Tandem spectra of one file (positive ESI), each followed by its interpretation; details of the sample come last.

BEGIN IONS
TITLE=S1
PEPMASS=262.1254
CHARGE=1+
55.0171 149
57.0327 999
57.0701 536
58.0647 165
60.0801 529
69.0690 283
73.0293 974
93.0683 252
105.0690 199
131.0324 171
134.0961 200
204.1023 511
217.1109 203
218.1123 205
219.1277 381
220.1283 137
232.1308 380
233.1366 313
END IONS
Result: Fragments with one fitting formula: 73.0293 C3H5O2+, 69.0690 C5H9+, 60.0801 C3H10N+, 58.0647 C3H8N+, 57.0701 C4H9+, 57.0327 C3H5O+, 55.0171 C3H3O+. Ranked ion formulas (unconfirmed): C11H20NO6+ (score 0.17, explains 79%). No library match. It comes off at 7.1 min.

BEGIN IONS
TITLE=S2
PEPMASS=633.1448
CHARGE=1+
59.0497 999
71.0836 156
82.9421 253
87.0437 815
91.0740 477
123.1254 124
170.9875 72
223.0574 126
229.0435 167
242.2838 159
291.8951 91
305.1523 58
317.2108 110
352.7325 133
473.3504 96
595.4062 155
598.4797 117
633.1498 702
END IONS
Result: Fragments with one fitting formula: 91.0740 C4H11O2+, 87.0437 C4H7O2+, 71.0836 C5H11+, 59.0497 C3H7O+. No confident formula. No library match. It comes off at 5.0 min.

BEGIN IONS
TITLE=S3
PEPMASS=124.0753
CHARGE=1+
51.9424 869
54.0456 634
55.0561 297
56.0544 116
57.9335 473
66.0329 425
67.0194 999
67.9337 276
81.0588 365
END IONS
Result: Ion formula probably C7H10NO+. Estimated probability 0.69. It comes off at 4.7 min.
Peak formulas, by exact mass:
- 66.0329: C4H4N+ (C3H6O lost)
- 67.0194: C4H3O+ (C3H7N lost)

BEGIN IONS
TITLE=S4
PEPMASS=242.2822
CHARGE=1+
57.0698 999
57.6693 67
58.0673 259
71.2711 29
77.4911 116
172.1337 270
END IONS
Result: Composition C16H36N+; not identified further. Likely class: Organonitrogen compounds. Estimated probability 1.00. It comes off at 7.5 min.
Peak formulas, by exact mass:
- 57.0698: C4H9+ (C12H27N lost)

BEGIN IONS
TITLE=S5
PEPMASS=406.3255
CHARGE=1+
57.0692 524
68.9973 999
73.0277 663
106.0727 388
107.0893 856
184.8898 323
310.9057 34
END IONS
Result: Fragments with one fitting formula: 73.0277 C3H5O2+, 57.0692 C4H9+. No confident formula. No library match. It comes off at 5.1 min.

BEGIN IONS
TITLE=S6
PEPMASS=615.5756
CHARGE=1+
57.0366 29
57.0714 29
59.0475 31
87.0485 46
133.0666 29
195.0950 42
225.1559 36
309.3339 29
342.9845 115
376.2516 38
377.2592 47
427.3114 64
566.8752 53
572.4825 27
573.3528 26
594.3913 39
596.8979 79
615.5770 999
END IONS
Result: Fragments with one fitting formula: 59.0475 C3H7O+, 57.0714 C4H9+. No confident formula. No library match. It comes off at 5.3 min.

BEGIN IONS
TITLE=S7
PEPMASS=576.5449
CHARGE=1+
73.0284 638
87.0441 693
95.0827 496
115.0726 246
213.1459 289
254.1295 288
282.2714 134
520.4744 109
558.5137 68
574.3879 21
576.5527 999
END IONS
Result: Fragments with one fitting formula: 87.0441 C4H7O2+, 73.0284 C3H5O2+. No confident formula. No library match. It comes off at 8.0 min.

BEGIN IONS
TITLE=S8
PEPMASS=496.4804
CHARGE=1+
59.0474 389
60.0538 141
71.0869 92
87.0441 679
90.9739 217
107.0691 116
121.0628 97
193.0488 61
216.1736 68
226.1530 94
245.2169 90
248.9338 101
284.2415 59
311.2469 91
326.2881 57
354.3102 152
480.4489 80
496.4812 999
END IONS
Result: Fragments with one fitting formula: 107.0691 C4H11O3+, 87.0441 C4H7O2+, 71.0869 C5H11+, 59.0474 C3H7O+. No confident formula. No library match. It comes off at 6.9 min.

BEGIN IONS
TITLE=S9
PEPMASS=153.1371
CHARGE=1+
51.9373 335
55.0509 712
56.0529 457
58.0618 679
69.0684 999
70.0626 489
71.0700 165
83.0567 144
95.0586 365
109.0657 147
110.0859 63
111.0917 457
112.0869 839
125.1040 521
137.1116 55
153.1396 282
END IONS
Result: Composition C9H17N2+; not identified further. Much of the strong signal is not assigned to this ion. It comes off at 5.7 min.

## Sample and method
Listed for the study as a whole: Scopulariopsis sp, Beauveria sp.
MS platform: 6545 Quadrupole Time-of-Flight
Strain: CMB-F281
Extract: ethyl acetate
Material: fungal culture extract
Title: FISH LIBRARY Lipodepsipeptides
